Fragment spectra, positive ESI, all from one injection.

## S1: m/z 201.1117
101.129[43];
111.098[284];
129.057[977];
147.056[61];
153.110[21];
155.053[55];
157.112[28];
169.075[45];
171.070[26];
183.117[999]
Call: Best ion formula, uncertain: C10H17O4+. This scan alone may not settle the call. Some main peaks are unassigned, so the spectrum may be mixed. It comes off at 7.7 min.

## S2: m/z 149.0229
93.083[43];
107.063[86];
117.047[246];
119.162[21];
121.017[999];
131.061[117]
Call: Best ion formula, uncertain: C8H5O3+. This scan alone may not settle the call. Some main peaks are unassigned, so the spectrum may be mixed. It comes off at 7.7 min.

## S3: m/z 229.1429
83.104[62];
111.077[85];
129.044[361];
141.057[55];
147.035[471];
193.087[103];
197.034[22];
211.135[999] C12H19O3+ loss of H2O
Call: Best ion formula, uncertain: C12H21O4+. This scan alone may not settle the call. It comes off at 7.7 min.

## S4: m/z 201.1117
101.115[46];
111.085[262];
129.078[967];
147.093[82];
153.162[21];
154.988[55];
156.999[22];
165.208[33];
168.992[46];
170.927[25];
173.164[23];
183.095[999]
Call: Best ion formula, uncertain: C10H17O4+. This scan alone may not settle the call. Some main peaks are unassigned, so the spectrum may be mixed. It comes off at 7.7 min.

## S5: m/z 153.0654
83.084[22];
93.086[48];
97.073[22];
109.091[28];
121.072[32];
125.083[176];
135.103[252];
136.040[999] C7H6NO2+ loss of NH3
Call: [M+H]+ of C7H8N2O2; best candidate, uncertain: N1-Methyl-4-pyridone-3-carboxamide, Cn1ccc(=O)c(C(N)=O)c1. It comes off at 7.7 min.
Candidates for C7H8N2O2 [M+H]+, with the chance of each: N1-Methyl-4-pyridone-3-carboxamide, Cn1ccc(=O)c(C(N)=O)c1: 0.61 | other: 0.39

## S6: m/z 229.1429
129.109[341];
141.185[37];
147.088[442];
193.160[109];
211.131[999] C12H19O3+ loss of H2O
Call: Best ion formula, uncertain: C12H21O4+. This scan alone may not settle the call. It comes off at 7.7 min.

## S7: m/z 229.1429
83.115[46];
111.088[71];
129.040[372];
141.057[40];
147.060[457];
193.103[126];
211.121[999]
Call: Ion formula C12H21O4+; adduct and structure open. This scan alone may not settle the call. Some main peaks are unassigned, so the spectrum may be mixed. It comes off at 7.8 min.

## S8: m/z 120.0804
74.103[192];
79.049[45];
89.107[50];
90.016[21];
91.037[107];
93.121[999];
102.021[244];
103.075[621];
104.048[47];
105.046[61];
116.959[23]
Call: Best ion formula, uncertain: C8H10N+. This scan alone may not settle the call. Some main peaks are unassigned, so the spectrum may be mixed. It comes off at 7.8 min.

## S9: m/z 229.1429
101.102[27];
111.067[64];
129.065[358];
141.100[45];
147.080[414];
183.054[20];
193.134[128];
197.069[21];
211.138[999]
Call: Best ion formula, uncertain: C12H21O4+. This scan alone may not settle the call. Some main peaks are unassigned, so the spectrum may be mixed. It comes off at 7.8 min.

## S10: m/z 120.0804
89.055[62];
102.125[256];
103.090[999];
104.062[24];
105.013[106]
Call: Best ion formula, uncertain: C8H10N+. This scan alone may not settle the call. Some main peaks are unassigned, so the spectrum may be mixed. It comes off at 7.8 min.

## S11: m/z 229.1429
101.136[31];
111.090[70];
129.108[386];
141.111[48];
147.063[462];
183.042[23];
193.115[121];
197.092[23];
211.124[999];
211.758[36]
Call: Ion formula C12H21O4+; adduct and structure open. This scan alone may not settle the call. Some main peaks are unassigned, so the spectrum may be mixed. It comes off at 7.8 min.

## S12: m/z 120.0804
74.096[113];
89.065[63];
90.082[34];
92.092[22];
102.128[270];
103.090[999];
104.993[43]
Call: Best ion formula, uncertain: C8H10N+. This scan alone may not settle the call. Some main peaks are unassigned, so the spectrum may be mixed. It comes off at 7.8 min.

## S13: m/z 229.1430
83.090[57];
101.128[21];
111.073[78];
129.054[378] C6H9O3+;
141.072[40];
147.065[461] C6H11O4+ loss of C6H10;
193.106[131];
197.005[25];
211.134[999] C12H19O3+ loss of H2O
Call: Best ion formula, uncertain: C12H21O4+. This scan alone may not settle the call. It comes off at 7.8 min.

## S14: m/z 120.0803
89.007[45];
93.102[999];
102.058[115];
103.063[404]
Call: Best ion formula, uncertain: C8H10N+. Some main peaks are unassigned, so the spectrum may be mixed. It comes off at 7.8 min.

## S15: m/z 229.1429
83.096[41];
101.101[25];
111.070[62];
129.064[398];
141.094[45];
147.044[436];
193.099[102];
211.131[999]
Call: Ion C12H21O4+, likely [M+H]+ of C12H20O4; structure open. It comes off at 7.9 min.

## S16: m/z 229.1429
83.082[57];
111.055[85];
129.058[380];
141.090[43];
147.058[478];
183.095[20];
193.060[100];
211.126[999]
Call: Best ion formula, uncertain: C12H21O4+. This scan alone may not settle the call. Some main peaks are unassigned, so the spectrum may be mixed. It comes off at 7.9 min.

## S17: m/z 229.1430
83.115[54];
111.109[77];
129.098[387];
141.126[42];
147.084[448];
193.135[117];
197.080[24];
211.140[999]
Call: Best ion formula, uncertain: C12H21O4+. This scan alone may not settle the call. Some main peaks are unassigned, so the spectrum may be mixed. It comes off at 7.9 min.

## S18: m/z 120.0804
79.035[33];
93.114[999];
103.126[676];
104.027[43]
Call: Best ion formula, uncertain: C8H10N+. This scan alone may not settle the call. Some main peaks are unassigned, so the spectrum may be mixed. It comes off at 7.9 min.

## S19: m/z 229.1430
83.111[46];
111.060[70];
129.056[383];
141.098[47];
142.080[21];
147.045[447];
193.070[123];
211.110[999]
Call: Best ion formula, uncertain: C12H21O4+. This scan alone may not settle the call. Some main peaks are unassigned, so the spectrum may be mixed. It comes off at 7.9 min.

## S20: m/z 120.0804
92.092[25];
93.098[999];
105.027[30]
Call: Best ion formula, uncertain: C8H10N+. This scan alone may not settle the call. Some main peaks are unassigned, so the spectrum may be mixed. It comes off at 7.9 min.

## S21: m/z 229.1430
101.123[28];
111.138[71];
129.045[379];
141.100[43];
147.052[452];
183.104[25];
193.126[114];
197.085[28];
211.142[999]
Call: Best ion formula, uncertain: C12H21O4+. This scan alone may not settle the call. Some main peaks are unassigned, so the spectrum may be mixed. It comes off at 7.9 min.

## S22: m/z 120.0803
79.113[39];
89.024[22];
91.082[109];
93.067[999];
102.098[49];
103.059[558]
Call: Best ion formula, uncertain: C8H10N+. This scan alone may not settle the call. Some main peaks are unassigned, so the spectrum may be mixed. It comes off at 8.0 min.

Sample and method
Organism or sample type: Homo sapiens
MS platform: LTQ Orbitrap Velos (Thermo Scientific)
Preparation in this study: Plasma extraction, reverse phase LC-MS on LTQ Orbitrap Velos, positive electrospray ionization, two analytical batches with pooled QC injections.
Sample metadata: material: maternal plasma
Project: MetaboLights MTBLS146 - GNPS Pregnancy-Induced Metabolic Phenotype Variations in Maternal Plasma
Tags: Homo sapiens
MassIVE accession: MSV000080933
